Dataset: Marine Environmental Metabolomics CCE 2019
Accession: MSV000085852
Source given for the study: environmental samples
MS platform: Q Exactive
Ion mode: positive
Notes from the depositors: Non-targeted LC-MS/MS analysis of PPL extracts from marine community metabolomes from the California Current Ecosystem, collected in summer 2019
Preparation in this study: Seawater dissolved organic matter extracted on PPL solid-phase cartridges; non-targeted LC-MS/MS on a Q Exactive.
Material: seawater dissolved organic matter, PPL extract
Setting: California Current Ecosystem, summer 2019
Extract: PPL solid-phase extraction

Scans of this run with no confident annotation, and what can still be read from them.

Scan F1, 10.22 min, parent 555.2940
155.011 : 100 (C3H8O5P+), 313.274 : 75 (C19H37O3+), 98.985 : 32 (H4O4P+), 95.086 : 22 (C7H11+), 81.071 : 20 (C6H9+), 555.293 : 16 (precursor), 109.101 : 12 (C8H13+), 83.086 : 10 (C6H11+), 85.102 : 8 (C6H13+), 93.071 : 8 (C7H9+), 173.096 : 7 (C12H13O+), 121.102 : 7 (C9H13+), 107.086 : 7 (C8H11+), 109.065 : 7 (C7H9O+), 317.063 : 7, 133.101 : 6 (C10H13+), 95.050 : 6 (C6H7O+), 123.117 : 6 (C9H15+), 97.066 : 6 (C6H9O+), 79.055 : 5 (C6H7+), 81.034 : 5 (C5H5O+), 99.045 : 5 (C5H7O2+)
ID: Likely the lipid LPI 16:0 (C25H49O12P, [M+H-H2O]+). Confidence 0.78.

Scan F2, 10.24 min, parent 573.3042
313.274 : 100 (C19H37O3+), 155.010 : 25 (C3H8O5P+), 95.086 : 12 (C7H11+), 107.086 : 9 (C8H11+), 109.102 : 8 (C8H13+), 81.071 : 8 (C6H9+), 95.050 : 6 (C6H7O+), 98.985 : 6 (H4O4P+), 93.071 : 6 (C7H9+), 104.108 : 5, 119.086 : 5 (C9H11+), 97.102 : 5 (C7H13+), 121.065 : 5 (C8H9O+), 159.081 : 5 (C11H11O+), 109.065 : 5 (C7H9O+), 169.102 : 4 (C13H13+), 171.117 : 4 (C13H15+), 175.113 : 4 (C12H15O+), 131.086 : 4 (C10H11+), 85.102 : 4 (C6H13+), 159.117 : 4 (C12H15+), 145.101 : 4 (C11H13+)
ID: Ion formula probably C25H50O12P+. Another ion of the same compound would help confirm this. Confidence 0.81.

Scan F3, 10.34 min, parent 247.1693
124.087 : 100, 247.169 : 69 (precursor), 145.101 : 28 (C11H13+ loss of C5H10O2), 159.117 : 27 (C12H15+ loss of C4H8O2), 201.164 : 25 (C15H21+ loss of CH2O2), 191.107 : 15 (C12H15O2+ loss of C4H8), 219.174 : 11 (C15H23O+ loss of CO), 89.060 : 9, 205.122 : 8 (C13H17O2+ loss of C3H6), 173.133 : 6 (C13H17+ loss of C3H6O2), 187.113 : 6 (C13H15O+ loss of C3H8O), 117.055 : 6, 187.148 : 6 (C14H19+ loss of C2H4O2), 107.071 : 6, 173.096 : 6 (C12H13O+ loss of C4H10O), 119.086 : 6 (C9H11+ loss of C7H12O2), 163.112 : 5 (C11H15O+ loss of C5H8O), 131.086 : 5 (C10H11+ loss of C6H12O2), 85.102 : 4 (C6H13+ loss of C10H10O2), 177.091 : 4 (C11H13O2+ loss of C5H10), 229.160 : 4 (C16H21O+ loss of H2O), 148.087 : 4
ID: The ion is C16H23O2+. Confidence 1.00.

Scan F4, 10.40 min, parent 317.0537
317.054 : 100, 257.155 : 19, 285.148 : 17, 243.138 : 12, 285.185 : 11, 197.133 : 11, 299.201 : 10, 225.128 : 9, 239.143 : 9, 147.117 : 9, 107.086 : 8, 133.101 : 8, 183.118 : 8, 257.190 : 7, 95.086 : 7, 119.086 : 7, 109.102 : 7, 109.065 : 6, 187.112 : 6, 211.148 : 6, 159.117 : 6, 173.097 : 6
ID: Fragments with one fitting formula: 109.102 C8H13+, 109.065 C7H9O+, 107.086 C8H11+, 95.086 C7H11+.

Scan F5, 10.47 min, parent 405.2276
143.070 : 100 (C7H11O3+), 187.112 : 97 (C13H15O+), 115.076 : 90 (C6H11O2+), 313.180 : 52 (C20H25O3+ loss of C3H8O3), 345.206 : 34 (C21H29O4+ loss of C2H4O2), 223.096 : 14, 203.107 : 13 (C13H15O2+), 247.133 : 12 (C15H19O3+ loss of C8H14O3), 215.107 : 11 (C14H15O2+ loss of C9H18O4), 135.081 : 9 (C9H11O+), 163.112 : 9 (C11H15O+), 229.122 : 8 (C15H17O2+ loss of C8H16O4), 163.075 : 7 (C10H11O2+), 189.127 : 7 (C13H17O+), 195.102 : 7 (C11H15O3+), 253.160 : 7 (C18H21O+ loss of C5H12O5), 133.102 : 6 (C10H13+), 95.086 : 6 (C7H11+), 107.086 : 6 (C8H11+), 405.223 : 6, 169.086 : 6 (C9H13O3+), 295.170 : 5 (C20H23O2+ loss of C3H10O4)
ID: C23H33O6+; most likely C23H32O6 as [M+H]+. No structure assigned. Confidence 0.84.

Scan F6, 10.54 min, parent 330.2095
90.056 : 100 (C3H8NO2+), 169.105 : 25 (C10H17S+ loss of C7H15NO3), 312.253 : 14, 229.126 : 11 (C12H21O2S+ loss of C5H11NO), 135.117 : 7 (C10H15+ loss of C7H17NO3S), 121.101 : 7 (C9H13+), 81.070 : 6 (C6H9+), 252.232 : 5, 270.190 : 5 (C15H28NOS+ loss of C2H4O2), 97.102 : 5 (C7H13+), 83.086 : 4 (C6H11+), 205.195 : 4 (C15H25+ loss of C2H7NO3S), 330.213 : 4 (precursor), 93.070 : 4, 107.086 : 4, 95.086 : 3, 109.102 : 3, 246.153 : 3, 223.206 : 3
ID: C17H32NO3S+; most likely C17H31NO3S as [M+H]+. No structure assigned. Confidence 0.88.

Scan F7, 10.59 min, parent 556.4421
89.060 : 100 (C4H9O2+), 133.086 : 77 (C6H13O3+), 371.229 : 37 (C16H35O9+ loss of C12H27N), 177.113 : 20 (C8H17O4+), 159.117 : 12 (C12H15+), 95.086 : 12 (C7H11+), 81.071 : 12 (C6H9+), 107.086 : 11 (C8H11+), 133.102 : 10 (C10H13+), 119.086 : 10 (C9H11+), 145.102 : 10 (C11H13+), 109.065 : 9 (C7H9O+), 93.070 : 9 (C7H9+), 121.102 : 9 (C9H13+), 157.102 : 9 (C12H13+), 109.102 : 8 (C8H13+), 95.050 : 8 (C6H7O+), 105.071 : 8 (C8H9+), 135.117 : 8 (C10H15+), 173.133 : 7 (C13H17+), 121.065 : 7 (C8H9O+), 147.117 : 7 (C11H15+)
ID: C28H62NO9+; most likely C28H58O9 as [M+NH4]+. No structure assigned. This scan alone may not settle the call. Confidence 0.84.
Ranked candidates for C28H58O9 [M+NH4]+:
  40% Octaethylene glycol monododecyl ether, CCCCCCCCCCCCOCCOCCOCCOCCOCCOCCOCCOCCO
  60% not listed

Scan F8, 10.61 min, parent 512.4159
89.060 : 100 (C4H9O2+), 133.086 : 86 (C6H13O3+), 327.201 : 49, 177.113 : 18 (C8H17O4+), 109.102 : 17 (C8H13+), 119.086 : 14 (C9H11+), 133.101 : 13 (C10H13+), 93.070 : 11 (C7H9+), 81.071 : 11 (C6H9+), 145.101 : 11 (C11H13+), 95.086 : 11 (C7H11+), 121.102 : 11 (C9H13+), 107.086 : 11 (C8H11+), 105.071 : 10 (C8H9+), 157.101 : 10 (C12H13+), 159.117 : 10 (C12H15+), 95.050 : 9 (C6H7O+), 171.117 : 9 (C13H15+), 147.081 : 8 (C10H11O+), 109.065 : 8 (C7H9O+), 91.055 : 7 (C7H7+), 169.101 : 7 (C13H13+)
ID: C26H58NO8+; most likely C26H54O8 as [M+NH4]+. No structure assigned. Class: Organooxygen compounds. Confidence 0.74.
Ranked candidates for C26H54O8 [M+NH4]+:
  38% Dodecylheptaglycol, CCCCCCCCCCCCOCCOCCOCCOCCOCCOCCOCCO
  62% not listed

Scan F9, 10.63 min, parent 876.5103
195.102 : 100 (C11H15O3+), 213.112 : 81, 177.091 : 76 (C11H13O2+), 161.096 : 73 (C11H13O+), 149.096 : 72 (C10H13O+), 85.065 : 56 (C5H9O+), 139.076 : 49 (C8H11O2+), 133.101 : 48 (C10H13+), 191.107 : 41 (C12H15O2+), 107.086 : 39 (C8H11+), 121.065 : 39 (C8H9O+), 93.070 : 36 (C7H9+), 145.101 : 36 (C11H13+), 167.107 : 36 (C10H15O2+), 95.086 : 35 (C7H11+), 179.107 : 34 (C11H15O2+), 257.153 : 33 (C17H21O2+), 111.081 : 32 (C7H11O+), 823.466 : 31 (C47H67O12+ loss of 2 H2O + NH3), 95.050 : 30 (C6H7O+), 119.086 : 30 (C9H11+), 131.086 : 30 (C10H11+)
ID: Tentatively CC1=CC(C)CC2(C)CCC(O2)C23CCC(C)(CC(O2)C2OC(C)(CC2=O)C2OC4(CCCC(O4)C(C)C(=O)OC4CC(C5(O)OCCC(C)C5O)OC4C=C1)CCC2O)O3 or a related isomer (C47H70O14, [M+NH4]+). Confidence 0.51.

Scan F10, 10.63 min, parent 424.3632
239.149 : 100 (C10H23O6+ loss of C12H27N), 89.060 : 99, 133.086 : 80, 343.190 : 19, 375.218 : 19, 315.195 : 17, 85.102 : 14 (C6H13+), 109.102 : 14 (C8H13+), 119.086 : 14 (C9H11+), 95.086 : 14 (C7H11+), 177.113 : 13, 133.101 : 12 (C10H13+), 107.086 : 11 (C8H11+), 121.101 : 10 (C9H13+), 159.117 : 10 (C12H15+), 93.070 : 10 (C7H9+), 145.101 : 9 (C11H13+), 105.070 : 9 (C8H9+), 81.070 : 9 (C6H9+), 283.169 : 9, 407.338 : 9 (C22H47O6+ loss of NH3), 157.101 : 8 (C12H13+)
ID: Tentatively Laureth-5, CCCCCCCCCCCCOCCOCCOCCOCCOCCO or a related isomer (C22H46O6, [M+NH4]+). Class: Organooxygen compounds. Confidence 0.63.
Ranked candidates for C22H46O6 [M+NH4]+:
  63% Laureth-5, CCCCCCCCCCCCOCCOCCOCCOCCOCCO
  37% not listed

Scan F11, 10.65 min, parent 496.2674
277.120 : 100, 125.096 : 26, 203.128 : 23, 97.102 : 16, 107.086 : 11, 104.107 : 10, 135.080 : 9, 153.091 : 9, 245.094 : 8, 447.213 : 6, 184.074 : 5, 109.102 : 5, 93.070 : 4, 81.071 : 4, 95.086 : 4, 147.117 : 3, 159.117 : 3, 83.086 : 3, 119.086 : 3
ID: Formula candidates: C22H43NO9P+, score 0.78. The first would be C22H42NO9P as [M+H]+. Under C22H43NO9P+: assigned ions: 277.120 C12H22O5P+, 245.094 C11H18O4P+, 203.128 C10H19O4+, 184.074 C5H15NO4P+, 153.091 C9H13O2+, 135.080 C9H11O+, 125.096 C8H13O+, 109.102 C8H13+, 107.086 C8H11+, 104.107 C5H14NO+, 97.102 C7H13+, 93.070 C7H9+.

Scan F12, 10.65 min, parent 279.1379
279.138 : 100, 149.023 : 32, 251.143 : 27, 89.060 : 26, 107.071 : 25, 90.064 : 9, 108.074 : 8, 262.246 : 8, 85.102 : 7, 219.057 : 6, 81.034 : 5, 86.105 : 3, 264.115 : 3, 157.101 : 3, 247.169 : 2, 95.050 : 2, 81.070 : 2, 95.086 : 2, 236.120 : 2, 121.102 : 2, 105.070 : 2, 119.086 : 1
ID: Ion formula probably C19H19O2+. This scan alone may not settle the call.

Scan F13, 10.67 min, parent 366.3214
89.060 : 100, 195.123 : 50 (C8H19O5+ loss of C11H25N), 133.086 : 43, 349.296 : 37 (C19H41O5+ loss of NH3), 85.102 : 16 (C6H13+), 201.164 : 13 (C15H21+ loss of C4H23NO5), 162.128 : 11 (C11H16N+), 107.086 : 11 (C8H11+), 145.101 : 10 (C11H13+), 177.112 : 10, 109.102 : 10 (C8H13+), 119.086 : 9 (C9H11+), 134.096 : 7, 159.117 : 7 (C12H15+), 95.086 : 7 (C7H11+), 107.071 : 7 (C4H11O3+), 151.096 : 7 (C6H15O4+), 93.070 : 6 (C7H9+), 331.226 : 6, 133.101 : 6 (C10H13+), 105.070 : 5 (C8H9+), 299.201 : 5
ID: Tentatively 2-[2-[2-(2-undecoxyethoxy)ethoxy]ethoxy]ethanol, CCCCCCCCCCCOCCOCCOCCOCCO or a related isomer (C19H40O5, [M+NH4]+). Class: Organooxygen compounds. Confidence 0.51.
Ranked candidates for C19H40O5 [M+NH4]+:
  25% 2-[2-[2-(2-undecoxyethoxy)ethoxy]ethoxy]ethanol, CCCCCCCCCCCOCCOCCOCCOCCO
  75% not listed

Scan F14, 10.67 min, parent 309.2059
137.060 : 100 (C8H9O2+ loss of C10H20O2), 277.180 : 53 (C17H25O3+ loss of CH4O), 295.190 : 32 (C17H27O4+ loss of CH2), 235.112 : 24, 249.185 : 18 (C16H25O2+ loss of C2H4O2), 231.174 : 16 (C16H23O+ loss of C2H6O3), 253.122 : 16, 111.044 : 14 (C6H7O2+ loss of C12H22O2), 175.075 : 11, 203.179 : 11 (C15H23+ loss of C3H6O4), 81.070 : 9 (C6H9+), 147.117 : 8 (C11H15+ loss of C7H14O4), 161.096 : 6 (C11H13O+ loss of C7H16O3), 175.112 : 6 (C12H15O+ loss of C6H14O3), 133.065 : 6 (C9H9O+ loss of C9H20O3), 95.086 : 6 (C7H11+), 135.117 : 5 (C10H15+ loss of C8H14O4), 121.101 : 5 (C9H13+ loss of C9H16O4), 149.096 : 5 (C10H13O+ loss of C8H16O3), 133.101 : 5 (C10H13+ loss of C8H16O4), 213.163 : 5, 107.086 : 4 (C8H11+)
ID: C18H29O4+; most likely C18H28O4 as [M+H]+. No structure assigned. Confidence 0.79.

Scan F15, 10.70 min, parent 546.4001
104.107 : 100, 546.401 : 69 (precursor), 132.102 : 18, 89.060 : 14, 121.065 : 12 (C8H9O+), 133.086 : 12, 165.091 : 8 (C10H13O2+), 107.086 : 7 (C8H11+), 93.071 : 6 (C7H9+), 86.097 : 6, 149.096 : 5 (C10H13O+), 147.081 : 5 (C10H11O+), 119.086 : 5 (C9H11+), 81.070 : 5 (C6H9+), 121.102 : 5 (C9H13+), 135.081 : 5 (C9H11O+), 95.086 : 4 (C7H11+), 133.101 : 4 (C10H13+), 145.101 : 4 (C11H13+), 105.070 : 4 (C8H9+), 173.133 : 4, 123.081 : 4
ID: Ion formula probably C29H56NO8+. This scan alone may not settle the call. Confidence 0.77.

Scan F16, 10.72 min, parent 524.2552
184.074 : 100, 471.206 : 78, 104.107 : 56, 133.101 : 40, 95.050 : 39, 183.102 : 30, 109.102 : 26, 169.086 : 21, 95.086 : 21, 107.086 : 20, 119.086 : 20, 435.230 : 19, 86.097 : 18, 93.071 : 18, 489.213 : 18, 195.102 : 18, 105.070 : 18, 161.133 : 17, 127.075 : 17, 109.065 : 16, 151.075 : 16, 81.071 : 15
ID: Fragments with one fitting formula: 161.133 C12H17+, 133.101 C10H13+, 127.075 C7H11O2+, 119.086 C9H11+, 109.102 C8H13+, 109.065 C7H9O+, 107.086 C8H11+, 105.070 C8H9+, 104.107 C5H14NO+, 95.086 C7H11+, 95.050 C6H7O+, 93.071 C7H9+, 86.097 C5H12N+, 81.071 C6H9+.

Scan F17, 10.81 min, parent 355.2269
323.199 : 100, 295.206 : 35 (C21H27O+ loss of C2H4O2), 105.070 : 33 (C8H9+), 133.101 : 33 (C10H13+), 81.071 : 29 (C6H9+), 91.055 : 29 (C7H7+), 131.086 : 27 (C10H11+), 119.086 : 27 (C9H11+), 93.070 : 27 (C7H9+), 95.086 : 27 (C7H11+), 109.102 : 26 (C8H13+), 157.101 : 22 (C12H13+ loss of C11H18O3), 121.101 : 22 (C9H13+), 143.086 : 22 (C11H11+), 281.190 : 21, 145.102 : 21 (C11H13+), 323.163 : 20, 173.097 : 19 (C12H13O+ loss of C11H18O2), 147.118 : 19 (C11H15+), 107.086 : 18 (C8H11+), 159.081 : 18 (C11H11O+ loss of C12H20O2), 79.055 : 18 (C6H7+)
ID: The ion is C23H31O3+. Confidence 1.00.

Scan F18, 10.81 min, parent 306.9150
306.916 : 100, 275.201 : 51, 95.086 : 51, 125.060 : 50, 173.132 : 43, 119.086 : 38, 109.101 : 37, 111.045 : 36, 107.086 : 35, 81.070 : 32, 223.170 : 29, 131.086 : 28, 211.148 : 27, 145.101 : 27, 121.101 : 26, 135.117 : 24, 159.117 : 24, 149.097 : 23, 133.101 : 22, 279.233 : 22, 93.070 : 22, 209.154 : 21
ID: Fragments with one fitting formula: 95.086 C7H11+, 93.070 C7H9+, 81.070 C6H9+.

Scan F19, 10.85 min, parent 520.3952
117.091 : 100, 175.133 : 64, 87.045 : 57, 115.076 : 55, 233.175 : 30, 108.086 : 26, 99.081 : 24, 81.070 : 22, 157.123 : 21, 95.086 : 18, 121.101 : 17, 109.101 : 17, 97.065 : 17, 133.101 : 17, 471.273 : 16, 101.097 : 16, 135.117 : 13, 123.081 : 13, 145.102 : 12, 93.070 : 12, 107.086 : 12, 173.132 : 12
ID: Formula candidates: C26H54N3O7+, score 0.30. Fragments with one fitting formula: 157.123 C9H17O2+, 145.102 C11H13+, 135.117 C10H15+, 133.101 C10H13+, 123.081 C8H11O+, 121.101 C9H13+, 117.091 C6H13O2+, 115.076 C6H11O2+, 109.101 C8H13+, 107.086 C8H11+, 101.097 C6H13O+, 99.081 C6H11O+, 97.065 C6H9O+, 95.086 C7H11+, 93.070 C7H9+, 87.045 C4H7O2+, 81.070 C6H9+.

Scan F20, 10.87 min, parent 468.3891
89.060 : 100, 133.086 : 51, 451.363 : 17 (C24H51O7+ loss of NH3), 85.102 : 16 (C6H13+), 177.112 : 14, 283.175 : 12, 257.247 : 8 (C16H33O2+), 97.102 : 4 (C7H13+), 117.091 : 3, 111.117 : 3
ID: C24H54NO7+; most likely C24H50O7 as [M+NH4]+. No structure assigned. Class: Organooxygen compounds. Confidence 0.82.
Ranked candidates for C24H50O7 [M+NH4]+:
  24% Hexaethylene glycol monododecyl ether, CCCCCCCCCCCCOCCOCCOCCOCCOCCOCCO
  5% CCCCCCCCCCC(C)OCCOCCOCCOCCOCCOCCO (in silico)
  71% not listed

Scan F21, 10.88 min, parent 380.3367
89.060 : 100, 133.086 : 38, 195.123 : 31 (C8H19O5+ loss of C12H27N), 363.311 : 27 (C20H43O5+ loss of NH3), 85.102 : 16 (C6H13+), 177.112 : 8, 151.097 : 6 (C6H15O4+), 107.071 : 6 (C4H11O3+)
ID: Likely 3,6,9,12-Tetraoxatetracosan-1-ol, CCCCCCCCCCCCOCCOCCOCCOCCO or a close isomer (C20H42O5, [M+NH4]+). Confidence 0.83.
Ranked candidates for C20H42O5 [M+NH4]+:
  83% 3,6,9,12-Tetraoxatetracosan-1-ol, CCCCCCCCCCCCOCCOCCOCCOCCO
  6% 2-[2-[2-[2-(3-methylundecoxy)ethoxy]ethoxy]ethoxy]ethanol, CCCCCCCCC(C)CCOCCOCCOCCOCCO
  11% not listed

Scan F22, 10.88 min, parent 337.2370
89.060 : 100, 151.097 : 45 (C6H15O4+ loss of C14H18), 221.154 : 36 (C14H21O2+ loss of C6H12O2), 90.064 : 28, 133.086 : 22, 152.100 : 21, 320.288 : 18, 85.102 : 15 (C6H13+), 137.060 : 11 (C8H9O2+), 134.089 : 10, 86.105 : 7, 305.211 : 5 (C19H29O3+ loss of CH4O), 107.071 : 5 (C4H11O3+)
ID: C20H33O4+; most likely C20H32O4 as [M+H]+. No structure assigned. Confidence 0.84.
